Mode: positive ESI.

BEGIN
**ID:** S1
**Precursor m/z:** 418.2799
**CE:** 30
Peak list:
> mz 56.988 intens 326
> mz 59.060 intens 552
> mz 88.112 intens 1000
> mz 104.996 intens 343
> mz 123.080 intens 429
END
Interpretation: Tentative composition C21H40NO7+. A better scan would help confirm this. The spectrum may be mixed. RT = 8.7 min.
Annotated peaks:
  m/z 88.112 C5H14N+
  m/z 123.080 C8H11O+

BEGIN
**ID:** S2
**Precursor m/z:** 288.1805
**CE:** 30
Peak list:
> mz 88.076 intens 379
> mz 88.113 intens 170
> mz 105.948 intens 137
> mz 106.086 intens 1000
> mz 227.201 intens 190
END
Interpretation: Composition C14H26NO5+; not identified further. A better scan would help confirm this. The spectrum may be mixed. RT = 8.7 min.
Annotated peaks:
  m/z 88.076 C4H10NO+
  m/z 88.113 C5H14N+
  m/z 106.086 C4H12NO2+

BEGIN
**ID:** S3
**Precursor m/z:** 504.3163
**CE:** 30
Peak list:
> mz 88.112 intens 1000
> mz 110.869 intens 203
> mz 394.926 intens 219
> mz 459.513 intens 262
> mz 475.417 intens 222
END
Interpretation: Small ions: 88.112 C5H14N+. Formula candidates: C25H46NO9+ 0.14. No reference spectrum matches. The spectrum may be mixed. RT = 8.7 min

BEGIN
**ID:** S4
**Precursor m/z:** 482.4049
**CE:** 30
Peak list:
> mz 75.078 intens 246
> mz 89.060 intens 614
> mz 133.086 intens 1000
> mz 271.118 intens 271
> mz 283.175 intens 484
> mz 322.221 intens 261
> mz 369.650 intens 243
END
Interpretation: Tentatively CCCCCCCCCCCCCOCCOCCOCCOCCOCCOCCO or a related isomer (C25H52O7, [M+NH4]+). Class: Organooxygen compounds. The spectrum may be mixed. RT = 8.7 min.
Annotated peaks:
  m/z 283.175 C12H27O7+
Ranked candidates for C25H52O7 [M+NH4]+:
  CCCCCCCCCCCCCOCCOCCOCCOCCOCCOCCO: 43%
  not listed: 57%

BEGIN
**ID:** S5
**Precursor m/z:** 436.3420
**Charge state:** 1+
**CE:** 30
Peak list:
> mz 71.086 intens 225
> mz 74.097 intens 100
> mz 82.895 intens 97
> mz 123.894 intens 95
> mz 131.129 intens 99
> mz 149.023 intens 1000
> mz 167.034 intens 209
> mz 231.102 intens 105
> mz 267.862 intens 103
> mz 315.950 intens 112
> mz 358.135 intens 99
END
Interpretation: C26H46NO4+; most likely C26H42O4 as [M+NH4]+. No structure assigned. Class: Benzene and substituted derivatives. RT = 8.7 min.
Annotated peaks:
  m/z 71.086 C5H11+
  m/z 149.023 C8H5O3+
  m/z 167.034 C8H7O4+
  m/z 231.102 C14H15O3+
Ranked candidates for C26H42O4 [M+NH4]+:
  Dinonyl phthalate, CCCCCCCCCOC(=O)c1ccccc1C(=O)OCCCCCCCCC: 11%
  Octyl decyl phthalate, CCCCCCCCCCOC(=O)c1ccccc1C(=O)OCCCCCCCC: 5%
  1-O-heptyl 2-O-undecyl benzene-1,2-dicarboxylate, CCCCCCCCCCCOC(=O)c1ccccc1C(=O)OCCCCCCC: 4%
  bis(2-ethylheptyl) benzene-1,2-dicarboxylate, CCCCCC(CC)COC(=O)c1ccccc1C(=O)OCC(CC)CCCCC: 3%
  not listed: 77%

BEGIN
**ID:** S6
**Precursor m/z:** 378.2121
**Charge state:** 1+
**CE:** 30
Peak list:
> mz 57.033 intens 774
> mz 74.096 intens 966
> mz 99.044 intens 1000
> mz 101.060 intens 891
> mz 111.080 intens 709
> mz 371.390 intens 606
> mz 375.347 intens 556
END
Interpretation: Tentative composition C17H32NO8+. RT = 8.7 min.
Annotated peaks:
  m/z 57.033 C3H5O+
  m/z 74.096 C4H12N+
  m/z 99.044 C5H7O2+
  m/z 101.060 C5H9O2+
  m/z 111.080 C7H11O+
Ranked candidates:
  C(OCC(COCC1CO1)(COCC1CO1)COCC1CO1)C1CO1 as [M+NH4]+: 8%
  CCOC(=O)CCOCC(N)(COCCC=O)COCCC(=O)OCC as [M+H]+: 4%
  not listed: 88%

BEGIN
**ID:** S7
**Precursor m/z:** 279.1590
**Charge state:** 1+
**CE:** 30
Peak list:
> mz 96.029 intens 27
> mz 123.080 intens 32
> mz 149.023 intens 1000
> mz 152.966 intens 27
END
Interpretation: C16H23O4+; most likely C16H22O4 as [M+H]+. No structure assigned. Class: Benzene and substituted derivatives. RT = 8.7 min.
Annotated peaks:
  m/z 149.023 C8H5O3+
Ranked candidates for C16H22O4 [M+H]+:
  Dibutyl phthalate, CCCCOC(=O)c1ccccc1C(=O)OCCCC: 26%
  Octyl hydrogen phthalate, CCCCCCCCOC(=O)c1ccccc1C(=O)O: 7%
  Diisobutyl phthalate, CC(C)COC(=O)c1ccccc1C(=O)OCC(C)C: 6%
  Butyl isobutyl phthalate, CCCCOC(=O)c1ccccc1C(=O)OCC(C)C: 3%
  not listed: 58%

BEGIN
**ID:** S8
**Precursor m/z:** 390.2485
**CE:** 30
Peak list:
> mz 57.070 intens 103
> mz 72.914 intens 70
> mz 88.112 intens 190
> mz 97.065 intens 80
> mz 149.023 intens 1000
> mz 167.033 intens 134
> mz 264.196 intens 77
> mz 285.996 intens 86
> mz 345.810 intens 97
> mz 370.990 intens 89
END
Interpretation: Small ions: 97.065 C6H9O+, 88.112 C5H14N+, 57.070 C4H9+. No formula scored well. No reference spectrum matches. RT = 8.7 min

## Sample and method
Source: Caenorhabditis elegans
Mass spectrometer: Thermo Orbitrap ID-X Tribrid
Study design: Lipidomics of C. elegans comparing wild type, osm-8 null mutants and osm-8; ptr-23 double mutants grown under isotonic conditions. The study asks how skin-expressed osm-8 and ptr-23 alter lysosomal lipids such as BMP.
Sample: genotype: osm-8(dr170) mutant; time: day 1 adult; medium: NGM plates with OP50, 51 mM NaCl; method: positive mode lipidomics, C18; material: whole worms (day 1 adults)
Study: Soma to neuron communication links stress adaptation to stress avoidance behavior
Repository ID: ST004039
